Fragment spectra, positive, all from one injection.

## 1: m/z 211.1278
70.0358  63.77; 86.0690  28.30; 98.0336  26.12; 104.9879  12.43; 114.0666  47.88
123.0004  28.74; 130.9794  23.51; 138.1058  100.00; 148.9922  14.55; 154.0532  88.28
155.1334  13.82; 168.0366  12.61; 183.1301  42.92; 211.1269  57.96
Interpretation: By mass alone: 114.0666 C4H8N3O+. No formula scored well. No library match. Elutes at 0.6 min.

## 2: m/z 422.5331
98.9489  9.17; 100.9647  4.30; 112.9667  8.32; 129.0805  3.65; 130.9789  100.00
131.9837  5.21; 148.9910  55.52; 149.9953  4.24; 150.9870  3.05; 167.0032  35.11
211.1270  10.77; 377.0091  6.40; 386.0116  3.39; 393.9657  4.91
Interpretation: Likely inorganic or metal-containing ion. Elutes at 0.7 min.

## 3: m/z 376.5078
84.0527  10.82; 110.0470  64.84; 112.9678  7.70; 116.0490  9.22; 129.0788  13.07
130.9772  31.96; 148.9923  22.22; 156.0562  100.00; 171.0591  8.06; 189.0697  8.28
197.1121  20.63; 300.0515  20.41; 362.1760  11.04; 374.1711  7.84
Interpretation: Likely inorganic or metal-containing ion. This scan alone may not settle the call. Elutes at 0.7 min.

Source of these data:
Species named by the depositors: Skin microbe isolates
Acquired on: impact HD
Study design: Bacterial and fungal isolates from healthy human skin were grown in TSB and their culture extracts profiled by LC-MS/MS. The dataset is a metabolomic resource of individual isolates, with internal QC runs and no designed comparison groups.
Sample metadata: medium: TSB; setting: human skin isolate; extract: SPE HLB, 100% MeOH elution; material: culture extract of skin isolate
Data set: Human Skin Microbiome Isolates
Tags: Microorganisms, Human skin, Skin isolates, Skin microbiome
